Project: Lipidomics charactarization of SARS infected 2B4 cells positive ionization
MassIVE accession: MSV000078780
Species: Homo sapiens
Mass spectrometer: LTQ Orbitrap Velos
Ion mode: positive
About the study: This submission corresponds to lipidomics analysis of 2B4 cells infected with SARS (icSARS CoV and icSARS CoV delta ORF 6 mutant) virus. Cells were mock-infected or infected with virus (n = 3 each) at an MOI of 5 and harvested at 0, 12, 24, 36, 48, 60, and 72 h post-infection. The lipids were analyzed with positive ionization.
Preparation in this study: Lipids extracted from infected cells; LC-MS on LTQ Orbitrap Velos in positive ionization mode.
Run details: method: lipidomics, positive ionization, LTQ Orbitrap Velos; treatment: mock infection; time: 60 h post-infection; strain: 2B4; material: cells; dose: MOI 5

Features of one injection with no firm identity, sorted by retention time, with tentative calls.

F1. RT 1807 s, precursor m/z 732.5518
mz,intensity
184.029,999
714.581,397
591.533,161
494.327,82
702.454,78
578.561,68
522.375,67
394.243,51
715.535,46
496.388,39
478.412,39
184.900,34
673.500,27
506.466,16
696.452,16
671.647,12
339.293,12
Tentative composition C40H79NO8P+. Class: Glycerophospholipids.
Peaks:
- m/z 591.533 C38H71O4+
- m/z 184.029 C8H9O3P+•

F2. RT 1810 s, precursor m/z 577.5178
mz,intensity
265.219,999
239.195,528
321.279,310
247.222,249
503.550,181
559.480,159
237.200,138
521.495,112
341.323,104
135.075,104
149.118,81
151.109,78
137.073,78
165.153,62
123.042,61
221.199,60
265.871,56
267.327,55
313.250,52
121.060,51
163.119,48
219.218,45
Tentative composition C37H69O4+. Some main peaks are unassigned, so the spectrum may be mixed.

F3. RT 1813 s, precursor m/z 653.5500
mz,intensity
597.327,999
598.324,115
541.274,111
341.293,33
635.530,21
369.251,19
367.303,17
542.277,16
Tentative composition C41H74NaO4+. Another ion of the same compound would help confirm this. Some main peaks are unassigned, so the spectrum may be mixed.

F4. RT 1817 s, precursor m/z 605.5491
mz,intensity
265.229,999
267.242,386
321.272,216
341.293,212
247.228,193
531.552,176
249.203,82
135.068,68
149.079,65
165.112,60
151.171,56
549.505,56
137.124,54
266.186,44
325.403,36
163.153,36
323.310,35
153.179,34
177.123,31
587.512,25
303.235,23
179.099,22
Ion formula C39H73O4+; adduct and structure open. A better scan would help confirm this. Some main peaks are unassigned, so the spectrum may be mixed.

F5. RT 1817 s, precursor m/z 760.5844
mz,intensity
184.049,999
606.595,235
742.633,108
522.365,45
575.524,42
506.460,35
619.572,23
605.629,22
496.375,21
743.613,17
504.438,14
Tentative composition C42H83NO8P+. Class: Glycerophospholipids.

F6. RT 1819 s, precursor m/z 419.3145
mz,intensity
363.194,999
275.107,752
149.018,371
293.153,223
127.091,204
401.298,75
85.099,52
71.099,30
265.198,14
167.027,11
Ion formula C26H43O4+; adduct and structure open. A better scan would help confirm this. Some main peaks are unassigned, so the spectrum may be mixed.

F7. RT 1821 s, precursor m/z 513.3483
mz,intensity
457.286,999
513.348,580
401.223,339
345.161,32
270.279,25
Tentative composition C32H50O3P+.
Candidates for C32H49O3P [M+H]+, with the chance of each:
- CC(C)COp1oc2c(C(C)(C)C)cc(C(C)(C)C)cc2c2cc(C(C)(C)C)cc(C(C)(C)C)c2o1 (0.12)
- CCCCOp1oc2c(C(C)(C)C)cc(C(C)(C)C)cc2c2cc(C(C)(C)C)cc(C(C)(C)C)c2o1 (in silico) (0.08)
- CC(C)COp1oc2c(CC(C)C)cc(CC(C)C)cc2c2cc(CC(C)C)cc(CC(C)C)c2o1 (0.04)
- not listed (0.76)
Peaks:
- m/z 513.348 precursor
- m/z 457.286 C28H42O3P+ loss of C4H8
- m/z 401.223 C24H34O3P+

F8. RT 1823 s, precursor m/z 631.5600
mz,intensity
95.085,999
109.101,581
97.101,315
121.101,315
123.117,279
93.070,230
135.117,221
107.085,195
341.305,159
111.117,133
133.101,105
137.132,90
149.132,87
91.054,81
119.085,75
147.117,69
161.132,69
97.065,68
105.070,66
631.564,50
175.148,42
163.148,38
Ion C41H75O4+, likely [M+H-H2O]+ of C41H76O5; structure open. Class: Glycerolipids.
Peaks:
- m/z 631.564 precursor
- m/z 341.305 C21H41O3+
- m/z 175.148 C13H19+
- m/z 161.132 C12H17+
- m/z 149.132 C11H17+
- m/z 147.117 C11H15+
- m/z 137.132 C10H17+
- m/z 135.117 C10H15+
- m/z 133.101 C10H13+
- m/z 123.117 C9H15+
- m/z 121.101 C9H13+
- m/z 119.085 C9H11+
- m/z 111.117 C8H15+
- m/z 109.101 C8H13+
- m/z 107.085 C8H11+
- m/z 105.070 C8H9+
- m/z 97.101 C7H13+
- m/z 97.065 C6H9O+
- m/z 95.085 C7H11+
- m/z 93.070 C7H9+
- m/z 91.054 C7H7+

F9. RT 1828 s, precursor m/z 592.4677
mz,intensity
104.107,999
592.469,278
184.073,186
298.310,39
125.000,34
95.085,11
Ion C32H67NO6P+, likely [M+H]+ of C32H66NO6P; structure open. Class: Glycerophospholipids.
Peaks:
- m/z 592.469 precursor
- m/z 184.073 C5H15NO4P+
- m/z 104.107 C5H14NO+

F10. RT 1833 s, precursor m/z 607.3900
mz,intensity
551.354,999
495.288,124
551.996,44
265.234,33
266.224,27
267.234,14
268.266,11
Tentative composition C38H56O4P+. A better scan would help confirm this. Some main peaks are unassigned, so the spectrum may be mixed.

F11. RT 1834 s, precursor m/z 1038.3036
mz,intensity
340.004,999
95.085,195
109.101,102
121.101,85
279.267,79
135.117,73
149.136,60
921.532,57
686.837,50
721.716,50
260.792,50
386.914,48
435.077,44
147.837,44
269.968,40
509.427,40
Low-mass fragments fit 135.117 C10H15+, 121.101 C9H13+, 109.101 C8H13+, 95.085 C7H11+. Formula: undetermined. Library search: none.

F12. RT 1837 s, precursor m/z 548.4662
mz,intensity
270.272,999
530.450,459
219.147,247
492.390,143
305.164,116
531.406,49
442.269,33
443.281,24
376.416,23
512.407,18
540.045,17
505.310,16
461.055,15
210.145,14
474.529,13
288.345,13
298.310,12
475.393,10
Tentative composition C34H62NO4+. A better scan would help confirm this.

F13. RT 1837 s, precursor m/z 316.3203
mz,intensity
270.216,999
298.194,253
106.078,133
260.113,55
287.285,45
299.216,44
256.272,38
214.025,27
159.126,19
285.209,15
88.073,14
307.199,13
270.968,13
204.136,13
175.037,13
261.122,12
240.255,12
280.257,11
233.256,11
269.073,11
Tentative composition C19H42NO2+. A better scan would help confirm this. Some main peaks are unassigned, so the spectrum may be mixed.

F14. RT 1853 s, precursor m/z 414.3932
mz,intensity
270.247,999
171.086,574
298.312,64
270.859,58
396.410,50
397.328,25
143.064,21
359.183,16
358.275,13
Ion formula C25H52NO3+; adduct and structure open. A better scan would help confirm this. Some main peaks are unassigned, so the spectrum may be mixed.

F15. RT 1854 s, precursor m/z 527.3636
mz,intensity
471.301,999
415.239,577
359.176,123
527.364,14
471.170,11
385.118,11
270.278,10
Ion C33H52O3P+, likely [M+H]+ of C33H51O3P; structure open. Class: Benzene and substituted derivatives.
Candidates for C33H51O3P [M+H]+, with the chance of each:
- CC(C)(C)OP1Oc2c(cc(C(C)(C)C)cc2C(C)(C)C)Cc2cc(C(C)(C)C)cc(C(C)(C)C)c2O1 (0.12)
- CCCCOP1Oc2c(cc(C(C)(C)C)cc2C(C)(C)C)Cc2cc(C(C)(C)C)cc(C(C)(C)C)c2O1 (in silico) (0.10)
- CC(C)COP1Oc2c(cc(C(C)(C)C)cc2C(C)(C)C)Cc2cc(C(C)(C)C)cc(C(C)(C)C)c2O1 (0.07)
- CCC(C)OP1Oc2c(cc(C(C)(C)C)cc2C(C)(C)C)Cc2cc(C(C)(C)C)cc(C(C)(C)C)c2O1 (0.04)
- not listed (0.67)
Peaks:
- m/z 527.364 precursor
- m/z 471.301 C29H44O3P+ loss of C4H8
- m/z 415.239 C25H36O3P+
- m/z 359.176 C21H28O3P+

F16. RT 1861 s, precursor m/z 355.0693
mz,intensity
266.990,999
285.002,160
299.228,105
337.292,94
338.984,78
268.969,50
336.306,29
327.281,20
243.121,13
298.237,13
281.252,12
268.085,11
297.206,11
Likely siloxane background ion. A better scan would help confirm this.

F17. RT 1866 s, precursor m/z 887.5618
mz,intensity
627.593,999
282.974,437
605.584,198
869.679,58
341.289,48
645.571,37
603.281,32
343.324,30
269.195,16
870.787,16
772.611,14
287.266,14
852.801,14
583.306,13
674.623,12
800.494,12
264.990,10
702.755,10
Ion C45H85NaO13P+, likely [M+Na]+ of C45H85O13P; structure open. Class: Glycerophospholipids. A better scan would help confirm this.

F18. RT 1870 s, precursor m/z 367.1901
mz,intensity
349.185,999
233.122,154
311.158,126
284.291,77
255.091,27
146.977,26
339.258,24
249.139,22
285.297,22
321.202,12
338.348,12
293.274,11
Ion formula C23H27O4+; adduct and structure open. A better scan would help confirm this.

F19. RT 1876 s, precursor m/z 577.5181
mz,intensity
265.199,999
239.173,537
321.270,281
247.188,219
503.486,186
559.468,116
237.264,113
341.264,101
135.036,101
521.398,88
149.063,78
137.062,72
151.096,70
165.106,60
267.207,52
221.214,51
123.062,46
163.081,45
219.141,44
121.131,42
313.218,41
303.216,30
Ion formula C37H69O4+; adduct and structure open. A better scan would help confirm this. Some main peaks are unassigned, so the spectrum may be mixed.

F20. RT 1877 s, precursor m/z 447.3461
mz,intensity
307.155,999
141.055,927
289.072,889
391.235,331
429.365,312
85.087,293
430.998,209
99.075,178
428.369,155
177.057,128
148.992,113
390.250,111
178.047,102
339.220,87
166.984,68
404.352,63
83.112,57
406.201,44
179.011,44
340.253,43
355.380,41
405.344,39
Tentative composition C28H47O4+. A better scan would help confirm this. Some main peaks are unassigned, so the spectrum may be mixed.

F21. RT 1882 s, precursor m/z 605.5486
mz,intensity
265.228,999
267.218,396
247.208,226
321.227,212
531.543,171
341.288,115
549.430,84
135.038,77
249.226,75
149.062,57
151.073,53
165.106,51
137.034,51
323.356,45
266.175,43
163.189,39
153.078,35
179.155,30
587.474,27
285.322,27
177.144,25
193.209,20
Ion formula C39H73O4+; adduct and structure open. A better scan would help confirm this. Some main peaks are unassigned, so the spectrum may be mixed.

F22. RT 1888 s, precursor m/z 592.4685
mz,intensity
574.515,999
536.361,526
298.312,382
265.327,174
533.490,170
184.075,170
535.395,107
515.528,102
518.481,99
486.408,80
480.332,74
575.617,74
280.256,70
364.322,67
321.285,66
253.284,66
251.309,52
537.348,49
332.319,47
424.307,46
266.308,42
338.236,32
Ion formula C32H67NO6P+; adduct and structure open. A better scan would help confirm this.
